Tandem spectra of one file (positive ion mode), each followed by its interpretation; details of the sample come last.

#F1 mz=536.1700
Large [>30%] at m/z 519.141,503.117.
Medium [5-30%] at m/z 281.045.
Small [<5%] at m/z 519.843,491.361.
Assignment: Reads as siloxane background ion. This scan alone may not settle the call. (p = 0.93). It comes off at 32.7 min.

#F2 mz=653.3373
Large [>30%] at m/z 447.170 [C20H33O7P2+],353.188 [C19H30O4P+],391.107 [C16H25O7P2+],117.010,653.336 [C34H55O8P2+ precursor],245.094 [C11H18O4P+],383.199 [C20H32O5P+].
Medium [5-30%] at m/z 417.159 [C19H31O6P2+],323.177 [C18H28O3P+],241.063 [C11H14O4P+],189.031 [C7H10O4P+],401.209,361.097 [C15H23O6P2+],211.052 [C10H12O3P+].
Assignment: Tentative composition C34H55O8P2+. (p = 0.57). It comes off at 32.7 min.

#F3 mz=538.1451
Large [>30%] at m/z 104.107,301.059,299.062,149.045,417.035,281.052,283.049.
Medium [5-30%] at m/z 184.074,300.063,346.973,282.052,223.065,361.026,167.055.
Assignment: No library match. No formula scored well. By mass alone: 104.107 C5H14NO+. Commonly read as 104.107 (choline), though other structures fit. It comes off at 32.8 min.

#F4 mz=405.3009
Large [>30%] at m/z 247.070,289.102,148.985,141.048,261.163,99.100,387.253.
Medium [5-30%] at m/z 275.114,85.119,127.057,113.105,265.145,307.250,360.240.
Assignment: Tentative composition C25H41O4+. This scan alone may not settle the call. Some main peaks are unassigned, so the spectrum may be mixed. It comes off at 32.9 min.

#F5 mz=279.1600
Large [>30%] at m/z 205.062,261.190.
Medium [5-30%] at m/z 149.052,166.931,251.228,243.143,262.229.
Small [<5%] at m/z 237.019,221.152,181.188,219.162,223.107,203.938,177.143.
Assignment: Ion formula C16H23O4+; adduct and structure open. This scan alone may not settle the call. Some main peaks are unassigned, so the spectrum may be mixed. It comes off at 33.1 min.

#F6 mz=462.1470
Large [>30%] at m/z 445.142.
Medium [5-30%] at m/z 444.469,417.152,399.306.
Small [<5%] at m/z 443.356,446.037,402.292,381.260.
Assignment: Reads as siloxane background ion. This scan alone may not settle the call. (p = 0.93). It comes off at 33.3 min.

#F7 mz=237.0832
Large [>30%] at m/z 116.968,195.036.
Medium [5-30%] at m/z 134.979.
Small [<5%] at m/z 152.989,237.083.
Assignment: Reads as calcium adduct ion (CaC8H21O3S+). (p = 0.93). It comes off at 33.5 min.

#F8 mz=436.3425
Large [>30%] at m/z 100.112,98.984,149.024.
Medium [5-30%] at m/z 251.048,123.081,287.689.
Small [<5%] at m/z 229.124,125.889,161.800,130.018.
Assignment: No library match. No formula scored well. By mass alone: 123.081 C8H11O+, 100.112 C6H14N+. It comes off at 33.5 min.

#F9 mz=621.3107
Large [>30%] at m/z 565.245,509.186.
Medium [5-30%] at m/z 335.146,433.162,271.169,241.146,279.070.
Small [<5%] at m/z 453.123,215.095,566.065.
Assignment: Ion formula C33H51O7P2+; adduct and structure open. This scan alone may not settle the call. It comes off at 33.6 min.

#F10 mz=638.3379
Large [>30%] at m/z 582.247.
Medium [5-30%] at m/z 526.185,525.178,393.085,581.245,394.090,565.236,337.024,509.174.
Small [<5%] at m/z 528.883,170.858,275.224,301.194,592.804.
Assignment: Tentative composition C33H54NO7P2+. This ion alone may not settle the call. Some main peaks are unassigned, so the spectrum may be mixed. It comes off at 33.6 min.

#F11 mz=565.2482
Large [>30%] at m/z 509.186 [C25H35O7P2+],223.052 [C11H12O3P+],279.115 [C15H20O3P+],565.249 [C29H43O7P2+ precursor],453.124 [C21H27O7P2+],271.206 [C19H27O+],215.143 [C15H19O+].
Medium [5-30%] at m/z 377.092 [C15H23O7P2+],335.178 [C19H28O3P+],397.061 [C17H19O7P2+],159.081 [C11H11O+],297.126 [C15H22O4P+],241.063 [C11H14O4P+],213.164 [C16H21+].
Assignment: Tentative composition C29H43O7P2+. (p = 0.58). It comes off at 33.7 min.

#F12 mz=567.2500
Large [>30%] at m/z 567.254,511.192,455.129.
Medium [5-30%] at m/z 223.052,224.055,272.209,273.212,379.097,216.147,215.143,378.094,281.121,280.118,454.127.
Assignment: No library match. No formula scored well. It comes off at 34.0 min.

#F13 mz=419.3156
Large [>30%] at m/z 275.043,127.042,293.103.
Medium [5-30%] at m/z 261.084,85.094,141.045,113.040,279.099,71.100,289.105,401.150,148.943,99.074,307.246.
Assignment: Ion formula C26H43O4+; adduct and structure open. This scan alone may not settle the call. Some main peaks are unassigned, so the spectrum may be mixed. It comes off at 34.4 min.

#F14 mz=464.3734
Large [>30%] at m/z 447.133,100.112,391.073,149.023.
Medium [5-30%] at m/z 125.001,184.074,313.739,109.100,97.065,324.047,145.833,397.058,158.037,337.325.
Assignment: Tentative composition C28H50NO4+. This scan alone may not settle the call. It comes off at 34.4 min.

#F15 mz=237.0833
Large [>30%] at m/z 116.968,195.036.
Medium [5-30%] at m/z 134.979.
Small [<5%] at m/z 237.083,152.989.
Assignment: Reads as calcium adduct ion (CaC8H21O3S+). (p = 0.93). It comes off at 34.6 min.

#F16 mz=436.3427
Large [>30%] at m/z 100.112,98.984,149.024 [C8H5O3+].
Medium [5-30%] at m/z 436.348 [C26H46NO4+ precursor],109.102 [C8H13+],95.086 [C7H11+],251.046,210.950,212.948,261.077.
Small [<5%] at m/z 418.337,259.798,93.088,97.037.
Assignment: Tentative composition C26H46NO4+. The call may need more than this one scan. (p = 0.63). It comes off at 34.6 min.

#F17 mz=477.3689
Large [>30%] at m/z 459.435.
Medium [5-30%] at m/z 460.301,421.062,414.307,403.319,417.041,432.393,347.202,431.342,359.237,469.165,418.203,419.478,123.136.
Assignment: Tentative composition C28H49N2O4+. This scan alone may not settle the call. Some main peaks are unassigned, so the spectrum may be mixed. It comes off at 34.7 min.

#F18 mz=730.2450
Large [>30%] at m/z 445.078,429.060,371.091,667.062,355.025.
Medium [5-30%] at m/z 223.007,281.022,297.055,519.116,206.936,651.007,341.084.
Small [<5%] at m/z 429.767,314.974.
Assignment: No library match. No formula scored well. It comes off at 34.7 min.

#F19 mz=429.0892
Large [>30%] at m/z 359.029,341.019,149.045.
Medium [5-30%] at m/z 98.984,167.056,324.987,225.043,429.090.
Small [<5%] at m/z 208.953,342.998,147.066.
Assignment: Reads as siloxane background ion. (p = 0.95). It comes off at 34.9 min.

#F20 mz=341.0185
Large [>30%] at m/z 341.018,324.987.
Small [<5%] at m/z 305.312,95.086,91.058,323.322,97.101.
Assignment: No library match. Tentative formulas, best first: C14H14ClN2O2S2+ (58% of fragment height). It comes off at 34.9 min.

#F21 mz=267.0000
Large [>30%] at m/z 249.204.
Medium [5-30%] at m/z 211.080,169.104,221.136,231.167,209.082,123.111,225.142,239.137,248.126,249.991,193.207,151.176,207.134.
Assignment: Reads as inorganic or metal-containing ion. This scan alone may not settle the call. (p = 0.78). It comes off at 35.0 min.

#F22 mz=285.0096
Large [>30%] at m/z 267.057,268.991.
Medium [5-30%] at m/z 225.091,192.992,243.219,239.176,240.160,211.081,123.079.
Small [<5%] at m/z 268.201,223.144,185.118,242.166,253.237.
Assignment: Reads as inorganic or metal-containing ion. This scan alone may not settle the call. (p = 0.78). It comes off at 35.2 min.

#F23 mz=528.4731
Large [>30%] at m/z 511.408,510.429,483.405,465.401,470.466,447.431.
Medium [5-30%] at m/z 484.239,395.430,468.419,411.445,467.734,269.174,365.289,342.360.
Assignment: Tentative composition C30H62N3O4+. This scan alone may not settle the call. It comes off at 35.2 min.

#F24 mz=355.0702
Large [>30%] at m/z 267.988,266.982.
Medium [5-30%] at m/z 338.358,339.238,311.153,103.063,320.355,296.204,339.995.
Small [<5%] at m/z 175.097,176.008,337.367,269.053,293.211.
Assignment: Reads as siloxane background ion. This scan alone may not settle the call. (p = 0.93). It comes off at 35.3 min.

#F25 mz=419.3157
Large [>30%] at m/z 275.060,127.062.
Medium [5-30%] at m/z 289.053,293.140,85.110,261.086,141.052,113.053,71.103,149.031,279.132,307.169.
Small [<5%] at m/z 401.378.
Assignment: Ion formula C26H43O4+; adduct and structure open. This scan alone may not settle the call. Some main peaks are unassigned, so the spectrum may be mixed. It comes off at 35.5 min.

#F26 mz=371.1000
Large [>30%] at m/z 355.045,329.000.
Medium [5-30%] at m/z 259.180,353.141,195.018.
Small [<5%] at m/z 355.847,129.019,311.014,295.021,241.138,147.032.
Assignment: Reads as siloxane background ion. This scan alone may not settle the call. (p = 0.88). It comes off at 35.5 min.

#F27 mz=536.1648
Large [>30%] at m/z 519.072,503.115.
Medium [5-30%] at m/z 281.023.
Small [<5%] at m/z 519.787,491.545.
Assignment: Reads as siloxane background ion. This scan alone may not settle the call. (p = 0.93). It comes off at 35.6 min.

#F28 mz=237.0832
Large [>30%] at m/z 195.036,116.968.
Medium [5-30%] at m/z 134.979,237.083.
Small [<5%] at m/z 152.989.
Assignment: Reads as calcium adduct ion (CaC8H21O3S+). (p = 0.93). It comes off at 35.6 min.

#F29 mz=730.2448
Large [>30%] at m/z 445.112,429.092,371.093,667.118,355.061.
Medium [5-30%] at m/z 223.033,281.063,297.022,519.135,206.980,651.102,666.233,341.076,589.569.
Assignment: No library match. Tentative formulas, best first: C34H40N3O15+ (75% of fragment height). It comes off at 35.7 min.

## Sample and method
Organism: Mus musculus
Mass spectrometer: LTQ Orbitrap Velos
Preparation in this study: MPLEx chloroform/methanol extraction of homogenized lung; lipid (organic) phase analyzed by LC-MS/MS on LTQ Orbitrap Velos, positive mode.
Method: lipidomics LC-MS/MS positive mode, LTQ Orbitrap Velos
Time: 4 days
Material: lung
Project: Mouse lung lipidome response to a wild type infectious clone of H7N9 Influenza virus and mutants
Keywords: omics, lipidomics, H7N9
